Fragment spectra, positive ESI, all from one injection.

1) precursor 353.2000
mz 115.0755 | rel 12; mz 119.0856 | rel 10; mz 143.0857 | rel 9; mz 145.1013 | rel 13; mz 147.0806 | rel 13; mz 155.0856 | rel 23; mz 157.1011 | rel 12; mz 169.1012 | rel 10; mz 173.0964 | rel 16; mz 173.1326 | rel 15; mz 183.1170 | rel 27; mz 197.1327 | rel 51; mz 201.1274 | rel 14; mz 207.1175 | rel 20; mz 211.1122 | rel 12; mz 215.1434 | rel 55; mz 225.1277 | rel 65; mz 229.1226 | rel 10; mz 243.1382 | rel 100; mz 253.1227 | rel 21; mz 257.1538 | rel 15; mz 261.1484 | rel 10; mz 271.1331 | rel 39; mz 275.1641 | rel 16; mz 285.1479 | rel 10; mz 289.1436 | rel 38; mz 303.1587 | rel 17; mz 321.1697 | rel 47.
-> Low-mass fragments fit 173.1326 C13H17+, 169.1012 C13H13+, 157.1011 C12H13+, 155.0856 C12H11+, 143.0857 C11H11+, 119.0856 C9H11+, 115.0755 C6H11O2+. Retention time: 8.1 min.

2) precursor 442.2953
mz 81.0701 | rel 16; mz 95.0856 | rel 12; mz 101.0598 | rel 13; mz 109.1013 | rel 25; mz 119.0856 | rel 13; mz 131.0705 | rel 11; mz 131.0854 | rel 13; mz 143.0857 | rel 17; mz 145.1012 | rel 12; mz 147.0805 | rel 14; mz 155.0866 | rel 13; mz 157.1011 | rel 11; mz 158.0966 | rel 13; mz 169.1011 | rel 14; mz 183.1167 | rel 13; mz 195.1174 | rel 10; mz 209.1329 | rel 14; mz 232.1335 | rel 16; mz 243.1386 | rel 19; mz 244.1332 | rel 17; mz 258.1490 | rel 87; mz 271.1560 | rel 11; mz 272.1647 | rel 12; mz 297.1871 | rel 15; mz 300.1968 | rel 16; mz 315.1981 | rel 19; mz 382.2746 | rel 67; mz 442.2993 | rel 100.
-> Mass differences fit C2H4O2 to 382.2746. Formula candidates: C27H40NO4+ 0.80. If right, neutral C27H39NO4, [M+H]+. Under C27H40NO4+: assigned ions: 382.2746 C25H36NO2+, 300.1968 C19H26NO2+, 272.1647 C17H22NO2+, 258.1490 C16H20NO2+, 244.1332 C15H18NO2+, 243.1386 C16H19O2+, 232.1335 C14H18NO2+, 209.1329 C16H17+, 195.1174 C15H15+, 183.1167 C14H15+, 169.1011 C13H13+, 158.0966 C11H12N+, 157.1011 C12H13+, 155.0866 C12H11+, 147.0805 C10H11O+, 143.0857 C11H11+, 131.0705 C6H11O3+, 119.0856 C9H11+, 109.1013 C8H13+, 101.0598 C5H9O2+, 95.0856 C7H11+, 81.0701 C6H9+. Retention time: 8.4 min.

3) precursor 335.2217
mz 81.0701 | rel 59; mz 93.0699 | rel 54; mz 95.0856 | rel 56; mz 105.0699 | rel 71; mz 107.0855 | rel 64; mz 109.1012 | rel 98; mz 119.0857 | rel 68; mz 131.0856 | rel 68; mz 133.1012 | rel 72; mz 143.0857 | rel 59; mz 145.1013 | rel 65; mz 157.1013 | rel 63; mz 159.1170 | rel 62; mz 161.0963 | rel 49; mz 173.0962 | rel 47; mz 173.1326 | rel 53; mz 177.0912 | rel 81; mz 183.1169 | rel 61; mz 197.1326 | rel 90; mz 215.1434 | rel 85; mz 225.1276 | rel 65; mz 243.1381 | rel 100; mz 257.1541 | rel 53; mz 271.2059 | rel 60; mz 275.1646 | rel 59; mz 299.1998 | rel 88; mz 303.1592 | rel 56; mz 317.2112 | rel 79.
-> Likely formula C20H30O4 ([M+H]+, ion C20H31O4+). This scan alone may not settle the call. Confidence 0.85. Retention time: 8.8 min.
Possible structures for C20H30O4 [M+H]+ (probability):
  0.06 CC1C2=CC(=O)OC2(O)CC2C1CCC1C(C)(C)CCC(O)C21C
  0.04 CC(C)=CCCC(C)C1C(O)CC(C)=CCC=C2C(=O)OC(O)C21
  0.03 CC(C)=CCCC1(C)CCC(O)C2(C)C3C(=CCC12)C(=O)OC3O
  0.87 something else
Annotated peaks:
  81.0701 C6H9+
  93.0699 C7H9+
  95.0856 C7H11+
  105.0699 C8H9+
  107.0855 C8H11+
  109.1012 C8H13+
  119.0857 C9H11+
  133.1012 C10H13+
  143.0857 C11H11+ loss of C9H20O4
  157.1013 C12H13+ loss of C8H18O4
  159.1170 C12H15+ loss of C8H16O4
  161.0963 C11H13O+ loss of C9H18O3
  173.0962 C12H13O+ loss of C8H18O3
  173.1326 C13H17+ loss of C7H14O4
  177.0912 C11H13O2+ loss of C9H18O2
  183.1169 C14H15+ loss of C6H16O4
  215.1434 C15H19O+ loss of C5H12O3
  257.1541 C17H21O2+ loss of C3H10O2
  271.2059 C19H27O+ loss of CH2O2 + H2O
  275.1646 C17H23O3+ loss of C3H8O
  317.2112 C20H29O3+ loss of H2O

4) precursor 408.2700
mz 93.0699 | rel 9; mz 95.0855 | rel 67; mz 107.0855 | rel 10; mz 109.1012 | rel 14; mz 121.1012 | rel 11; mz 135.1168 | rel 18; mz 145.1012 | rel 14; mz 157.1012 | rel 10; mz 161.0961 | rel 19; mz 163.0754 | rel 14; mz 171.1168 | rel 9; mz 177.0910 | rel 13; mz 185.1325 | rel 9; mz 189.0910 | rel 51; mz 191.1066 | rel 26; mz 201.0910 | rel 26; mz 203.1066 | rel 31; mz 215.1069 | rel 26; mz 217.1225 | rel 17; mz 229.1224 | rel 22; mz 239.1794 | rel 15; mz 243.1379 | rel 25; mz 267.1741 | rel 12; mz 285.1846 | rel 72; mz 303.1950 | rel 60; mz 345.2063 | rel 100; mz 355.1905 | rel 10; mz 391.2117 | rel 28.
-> Low-mass fragments fit 171.1168 C13H15+, 157.1012 C12H13+, 135.1168 C10H15+, 121.1012 C9H13+, 109.1012 C8H13+, 107.0855 C8H11+, 95.0855 C7H11+, 93.0699 C7H9+. Retention time: 9.3 min.

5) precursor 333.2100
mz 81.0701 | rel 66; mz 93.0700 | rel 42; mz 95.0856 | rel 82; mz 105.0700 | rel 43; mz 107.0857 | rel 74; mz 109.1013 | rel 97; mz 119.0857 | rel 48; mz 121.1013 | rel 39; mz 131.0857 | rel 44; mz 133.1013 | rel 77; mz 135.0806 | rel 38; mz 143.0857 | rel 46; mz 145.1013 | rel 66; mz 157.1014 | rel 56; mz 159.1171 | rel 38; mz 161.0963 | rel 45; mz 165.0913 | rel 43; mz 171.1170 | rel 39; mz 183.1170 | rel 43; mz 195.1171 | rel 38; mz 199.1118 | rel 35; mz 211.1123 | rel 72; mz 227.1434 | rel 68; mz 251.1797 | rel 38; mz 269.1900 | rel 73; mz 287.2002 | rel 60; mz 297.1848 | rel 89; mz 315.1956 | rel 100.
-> Low-mass fragments fit 171.1170 C13H15+, 159.1171 C12H15+, 157.1014 C12H13+, 143.0857 C11H11+, 133.1013 C10H13+, 121.1013 C9H13+, 119.0857 C9H11+, 109.1013 C8H13+, 107.0857 C8H11+, 105.0700 C8H9+, 95.0856 C7H11+, 93.0700 C7H9+, 81.0701 C6H9+. Retention time: 9.5 min.

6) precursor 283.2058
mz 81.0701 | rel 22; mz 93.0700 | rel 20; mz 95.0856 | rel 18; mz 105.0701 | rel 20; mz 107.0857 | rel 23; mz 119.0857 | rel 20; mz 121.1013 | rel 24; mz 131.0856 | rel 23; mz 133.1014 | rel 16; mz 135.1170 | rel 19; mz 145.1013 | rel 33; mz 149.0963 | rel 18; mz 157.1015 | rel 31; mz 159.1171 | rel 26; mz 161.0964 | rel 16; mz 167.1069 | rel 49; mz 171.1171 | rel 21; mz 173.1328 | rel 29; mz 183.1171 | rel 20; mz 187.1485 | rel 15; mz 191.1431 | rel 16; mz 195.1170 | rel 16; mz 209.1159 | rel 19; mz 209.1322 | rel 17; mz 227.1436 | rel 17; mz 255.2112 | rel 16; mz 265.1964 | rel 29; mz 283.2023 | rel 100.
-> Mass differences fit H2O to 265.1964, CO to 255.2112, C4H8 to 227.1436. Low-mass fragments fit 173.1328 C13H17+, 171.1171 C13H15+, 159.1171 C12H15+, 157.1015 C12H13+, 149.0963 C10H13O+, 135.1170 C10H15+, 133.1014 C10H13+, 121.1013 C9H13+, 119.0857 C9H11+, 107.0857 C8H11+, 105.0701 C8H9+, 95.0856 C7H11+, 93.0700 C7H9+, 81.0701 C6H9+. Retention time: 9.5 min.

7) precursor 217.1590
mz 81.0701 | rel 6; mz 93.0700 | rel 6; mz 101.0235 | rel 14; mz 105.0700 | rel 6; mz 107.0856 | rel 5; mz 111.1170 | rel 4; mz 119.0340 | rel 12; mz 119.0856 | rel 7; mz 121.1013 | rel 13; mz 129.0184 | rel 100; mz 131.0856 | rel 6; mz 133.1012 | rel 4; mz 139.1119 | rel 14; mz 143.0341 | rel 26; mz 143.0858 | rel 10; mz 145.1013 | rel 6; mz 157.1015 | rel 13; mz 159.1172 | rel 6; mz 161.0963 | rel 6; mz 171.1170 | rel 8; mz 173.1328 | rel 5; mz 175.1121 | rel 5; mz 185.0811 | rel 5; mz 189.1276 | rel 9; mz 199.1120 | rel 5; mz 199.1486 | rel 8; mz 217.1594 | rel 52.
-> Ion formula C15H21O+; adduct and structure open. Some main peaks are unassigned, so the spectrum may be mixed. Retention time: 9.8 min.

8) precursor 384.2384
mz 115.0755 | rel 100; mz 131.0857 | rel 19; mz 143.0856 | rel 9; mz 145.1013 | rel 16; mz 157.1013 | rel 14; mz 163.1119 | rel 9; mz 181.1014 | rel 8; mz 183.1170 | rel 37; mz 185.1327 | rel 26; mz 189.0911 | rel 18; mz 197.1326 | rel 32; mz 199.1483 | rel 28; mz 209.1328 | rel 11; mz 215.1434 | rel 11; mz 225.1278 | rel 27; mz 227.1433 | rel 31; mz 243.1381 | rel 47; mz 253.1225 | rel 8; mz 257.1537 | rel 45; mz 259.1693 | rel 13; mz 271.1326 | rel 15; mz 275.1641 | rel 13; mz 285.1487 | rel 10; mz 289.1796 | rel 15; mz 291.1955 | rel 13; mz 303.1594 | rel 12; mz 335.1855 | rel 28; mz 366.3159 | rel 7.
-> Best ion formula, uncertain: C20H34NO6+. Confidence 0.81. Retention time: 9.9 min.
Annotated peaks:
  115.0755 C6H11O2+
  143.0856 C11H11+
  157.1013 C12H13+
  163.1119 C11H15O+
  181.1014 C14H13+
  183.1170 C14H15+
  185.1327 C14H17+ loss of C6H17NO6
  189.0911 C12H13O2+ loss of C8H21NO4
  197.1326 C15H17+ loss of C5H17NO6
  199.1483 C15H19+ loss of C5H15NO6
  209.1328 C16H17+ loss of C4H17NO6
  253.1225 C17H17O2+ loss of C3H17NO4
  257.1537 C17H21O2+ loss of C3H13NO4
  259.1693 C17H23O2+ loss of C3H11NO4
  271.1326 C17H19O3+ loss of C3H15NO3
  275.1641 C17H23O3+ loss of C3H11NO3
  285.1487 C18H21O3+ loss of C2H13NO3
  289.1796 C18H25O3+ loss of C2H9NO3
  291.1955 C18H27O3+ loss of C2H7NO3
  303.1594 C18H23O4+ loss of C2H11NO2
  335.1855 C19H27O5+ loss of CH7NO

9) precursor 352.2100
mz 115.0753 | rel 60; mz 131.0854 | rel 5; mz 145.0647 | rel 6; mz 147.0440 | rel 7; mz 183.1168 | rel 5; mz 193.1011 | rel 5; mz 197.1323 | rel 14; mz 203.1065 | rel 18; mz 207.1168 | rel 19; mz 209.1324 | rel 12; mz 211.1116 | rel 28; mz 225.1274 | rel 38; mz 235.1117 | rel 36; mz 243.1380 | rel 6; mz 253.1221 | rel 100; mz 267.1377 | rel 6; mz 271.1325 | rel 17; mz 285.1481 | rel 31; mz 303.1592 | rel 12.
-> Low-mass fragments fit 115.0753 C6H11O2+. Retention time: 10.1 min.

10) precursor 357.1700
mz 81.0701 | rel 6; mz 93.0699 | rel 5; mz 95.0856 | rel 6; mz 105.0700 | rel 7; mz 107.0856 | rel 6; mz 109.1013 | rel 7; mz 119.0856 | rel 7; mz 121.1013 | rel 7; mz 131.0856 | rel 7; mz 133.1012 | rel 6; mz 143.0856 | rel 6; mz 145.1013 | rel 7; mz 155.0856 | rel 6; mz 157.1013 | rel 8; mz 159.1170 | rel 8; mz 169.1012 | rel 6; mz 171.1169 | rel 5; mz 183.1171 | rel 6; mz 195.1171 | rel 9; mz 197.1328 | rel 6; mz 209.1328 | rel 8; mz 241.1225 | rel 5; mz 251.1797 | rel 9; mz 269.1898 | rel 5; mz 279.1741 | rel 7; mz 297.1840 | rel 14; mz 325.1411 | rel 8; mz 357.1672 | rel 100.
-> Mass differences fit C6H10O5 to 195.1171. Low-mass fragments fit 171.1169 C13H15+, 169.1012 C13H13+, 159.1170 C12H15+, 157.1013 C12H13+, 155.0856 C12H11+, 143.0856 C11H11+, 133.1012 C10H13+, 121.1013 C9H13+, 119.0856 C9H11+, 109.1013 C8H13+, 107.0856 C8H11+, 105.0700 C8H9+, 95.0856 C7H11+, 93.0699 C7H9+, 81.0701 C6H9+. Retention time: 10.1 min.

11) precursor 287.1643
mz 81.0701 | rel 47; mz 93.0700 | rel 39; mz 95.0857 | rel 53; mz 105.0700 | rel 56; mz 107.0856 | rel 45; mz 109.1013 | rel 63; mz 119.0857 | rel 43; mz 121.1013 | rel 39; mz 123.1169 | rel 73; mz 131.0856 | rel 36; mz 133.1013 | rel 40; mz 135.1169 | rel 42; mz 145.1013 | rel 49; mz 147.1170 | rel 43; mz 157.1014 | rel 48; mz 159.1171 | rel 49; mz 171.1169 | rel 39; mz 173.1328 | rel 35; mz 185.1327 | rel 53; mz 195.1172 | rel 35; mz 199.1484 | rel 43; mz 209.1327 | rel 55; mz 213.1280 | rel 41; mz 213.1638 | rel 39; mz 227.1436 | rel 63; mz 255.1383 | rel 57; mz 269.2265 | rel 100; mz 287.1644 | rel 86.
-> Best ion formula, uncertain: C18H23O3+. Confidence 0.84. Retention time: 10.4 min.
Annotated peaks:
  81.0701 C6H9+
  93.0700 C7H9+ loss of C11H14O3
  95.0857 C7H11+ loss of C11H12O3
  105.0700 C8H9+ loss of C10H14O3
  107.0856 C8H11+ loss of C10H12O3
  109.1013 C8H13+ loss of C10H10O3
  119.0857 C9H11+ loss of C9H12O3
  121.1013 C9H13+ loss of C9H10O3
  123.1169 C9H15+ loss of C9H8O3
  133.1013 C10H13+ loss of C8H10O3
  135.1169 C10H15+ loss of C8H8O3
  147.1170 C11H15+ loss of C7H8O3
  157.1014 C12H13+ loss of C6H10O3
  159.1171 C12H15+ loss of C6H8O3
  171.1169 C13H15+ loss of C5H8O3
  173.1328 C13H17+ loss of C5H6O3
  185.1327 C14H17+ loss of C4H6O3
  195.1172 C15H15+ loss of C3H8O3
  199.1484 C15H19+ loss of C3H4O3
  209.1327 C16H17+ loss of C2H6O3
  213.1280 C15H17O+ loss of C3H6O2
  213.1638 C16H21+ loss of C2H2O3
  227.1436 C16H19O+ loss of C2H4O2
  255.1383 C17H19O2+ loss of CH4O
  287.1644 precursor

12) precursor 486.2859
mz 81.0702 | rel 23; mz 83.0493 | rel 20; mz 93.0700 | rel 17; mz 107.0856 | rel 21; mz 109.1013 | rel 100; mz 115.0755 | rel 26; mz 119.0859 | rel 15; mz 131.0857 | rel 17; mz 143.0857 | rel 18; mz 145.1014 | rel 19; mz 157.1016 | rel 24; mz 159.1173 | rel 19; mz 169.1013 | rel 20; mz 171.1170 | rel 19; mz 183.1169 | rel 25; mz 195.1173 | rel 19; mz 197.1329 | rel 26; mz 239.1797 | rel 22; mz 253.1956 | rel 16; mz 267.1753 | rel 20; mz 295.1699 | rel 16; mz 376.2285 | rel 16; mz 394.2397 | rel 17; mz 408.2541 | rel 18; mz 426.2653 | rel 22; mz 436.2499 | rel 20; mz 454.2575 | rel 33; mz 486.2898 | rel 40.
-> Ion formula C28H40NO6+; adduct and structure open. This scan alone may not settle the call. Confidence 0.96. Retention time: 10.5 min.
Annotated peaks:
  81.0702 C6H9+
  83.0493 C5H7O+
  93.0700 C7H9+
  107.0856 C8H11+
  109.1013 C8H13+
  115.0755 C6H11O2+
  119.0859 C9H11+
  143.0857 C11H11+
  157.1016 C12H13+
  159.1173 C12H15+
  169.1013 C13H13+
  171.1170 C13H15+
  183.1169 C14H15+
  195.1173 C15H15+
  197.1329 C15H17+
  239.1797 C18H23+
  253.1956 C19H25+
  267.1753 C19H23O+
  295.1699 C20H23O2+ loss of C8H17NO4
  376.2285 C25H30NO2+ loss of C3H10O4
  408.2541 C26H34NO3+ loss of C2H6O3
  426.2653 C26H36NO4+ loss of C2H4O2
  436.2499 C27H34NO4+ loss of CH6O2
  486.2898 precursor

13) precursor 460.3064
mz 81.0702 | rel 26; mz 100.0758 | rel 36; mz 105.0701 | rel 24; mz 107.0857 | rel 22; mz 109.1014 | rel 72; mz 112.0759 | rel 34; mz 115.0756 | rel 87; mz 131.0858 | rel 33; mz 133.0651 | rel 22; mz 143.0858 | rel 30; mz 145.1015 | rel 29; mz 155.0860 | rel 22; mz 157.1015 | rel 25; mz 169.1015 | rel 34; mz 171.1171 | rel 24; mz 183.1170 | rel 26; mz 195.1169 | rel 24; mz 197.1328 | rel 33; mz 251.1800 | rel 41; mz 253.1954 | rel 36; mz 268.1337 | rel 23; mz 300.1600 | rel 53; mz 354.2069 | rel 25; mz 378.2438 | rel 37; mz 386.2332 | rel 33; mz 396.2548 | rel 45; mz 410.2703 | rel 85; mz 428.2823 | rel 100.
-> Ion formula C27H42NO5+; adduct and structure open. Confidence 1.00. Retention time: 10.6 min.
Annotated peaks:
  81.0702 C6H9+
  100.0758 C5H10NO+
  105.0701 C8H9+
  107.0857 C8H11+
  109.1014 C8H13+
  112.0759 C6H10NO+
  115.0756 C6H11O2+
  133.0651 C9H9O+
  143.0858 C11H11+
  155.0860 C12H11+
  157.1015 C12H13+
  169.1015 C13H13+
  171.1171 C13H15+
  183.1170 C14H15+
  195.1169 C15H15+
  197.1328 C15H17+
  251.1800 C19H23+
  253.1954 C19H25+
  300.1600 C18H22NO3+ loss of C9H20O2
  378.2438 C25H32NO2+ loss of C2H10O3
  386.2332 C23H32NO4+ loss of C4H10O
  396.2548 C25H34NO3+ loss of C2H8O2
  410.2703 C26H36NO3+ loss of CH6O2

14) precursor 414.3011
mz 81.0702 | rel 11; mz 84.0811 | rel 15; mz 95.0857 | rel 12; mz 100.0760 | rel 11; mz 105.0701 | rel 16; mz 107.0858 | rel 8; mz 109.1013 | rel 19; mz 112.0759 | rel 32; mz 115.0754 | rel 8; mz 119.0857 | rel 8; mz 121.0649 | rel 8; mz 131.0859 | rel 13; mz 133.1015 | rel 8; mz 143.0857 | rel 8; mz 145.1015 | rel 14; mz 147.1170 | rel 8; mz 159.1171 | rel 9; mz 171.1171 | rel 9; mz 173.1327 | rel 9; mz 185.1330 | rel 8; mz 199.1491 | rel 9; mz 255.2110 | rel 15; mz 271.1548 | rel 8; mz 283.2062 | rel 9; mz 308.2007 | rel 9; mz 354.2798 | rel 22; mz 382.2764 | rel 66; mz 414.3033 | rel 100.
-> Mass differences fit C2H4O2 to 354.2798. Low-mass fragments fit 173.1327 C13H17+, 171.1171 C13H15+, 159.1171 C12H15+, 147.1170 C11H15+, 143.0857 C11H11+, 133.1015 C10H13+, 121.0649 C8H9O+, 119.0857 C9H11+, 115.0754 C6H11O2+, 112.0759 C6H10NO+, 109.1013 C8H13+, 107.0858 C8H11+, 105.0701 C8H9+, 100.0760 C5H10NO+, 95.0857 C7H11+, 84.0811 C5H10N+, 81.0702 C6H9+. Often a marker: 84.0811 (lysine or pipecolate immonium); isomers are possible. Retention time: 10.9 min.

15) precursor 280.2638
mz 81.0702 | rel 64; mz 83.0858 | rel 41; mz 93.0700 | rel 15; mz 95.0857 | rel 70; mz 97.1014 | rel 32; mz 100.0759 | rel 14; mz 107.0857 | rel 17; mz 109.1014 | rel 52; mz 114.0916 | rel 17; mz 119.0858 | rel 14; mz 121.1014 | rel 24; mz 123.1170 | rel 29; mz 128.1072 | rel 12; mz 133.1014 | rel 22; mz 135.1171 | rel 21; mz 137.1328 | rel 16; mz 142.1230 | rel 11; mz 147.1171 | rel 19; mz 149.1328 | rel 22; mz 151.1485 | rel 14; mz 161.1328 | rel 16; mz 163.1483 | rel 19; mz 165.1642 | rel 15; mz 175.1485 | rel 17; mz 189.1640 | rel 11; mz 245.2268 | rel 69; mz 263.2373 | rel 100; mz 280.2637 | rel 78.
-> A weak lead: FA 18:2 amide, C18H33NO, [M+H]+. Confidence 0.64. Retention time: 11.0 min.
Annotated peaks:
  81.0702 C6H9+ loss of C12H25NO
  83.0858 C6H11+ loss of C12H23NO
  93.0700 C7H9+ loss of C11H25NO
  95.0857 C7H11+ loss of C11H23NO
  97.1014 C7H13+ loss of C11H21NO
  100.0759 C5H10NO+ loss of C13H24
  107.0857 C8H11+ loss of C10H23NO
  109.1014 C8H13+ loss of C10H21NO
  114.0916 C6H12NO+ loss of C12H22
  119.0858 C9H11+ loss of C9H23NO
  121.1014 C9H13+ loss of C9H21NO
  123.1170 C9H15+ loss of C9H19NO
  128.1072 C7H14NO+ loss of C11H20
  133.1014 C10H13+ loss of C8H21NO
  135.1171 C10H15+ loss of C8H19NO
  137.1328 C10H17+ loss of C8H17NO
  142.1230 C8H16NO+ loss of C10H18
  147.1171 C11H15+ loss of C7H19NO
  149.1328 C11H17+ loss of C7H17NO
  151.1485 C11H19+ loss of C7H15NO
  163.1483 C12H19+ loss of C6H15NO
  165.1642 C12H21+ loss of C6H13NO
  245.2268 C18H29+ loss of H2O + NH3
  263.2373 C18H31O+ loss of NH3
  280.2637 precursor

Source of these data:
Source given for the study: environmental samples
MS platform: Q Exactive
Setting: coral reef, Moorea
Extract: solid-phase extraction (PPL)
Material: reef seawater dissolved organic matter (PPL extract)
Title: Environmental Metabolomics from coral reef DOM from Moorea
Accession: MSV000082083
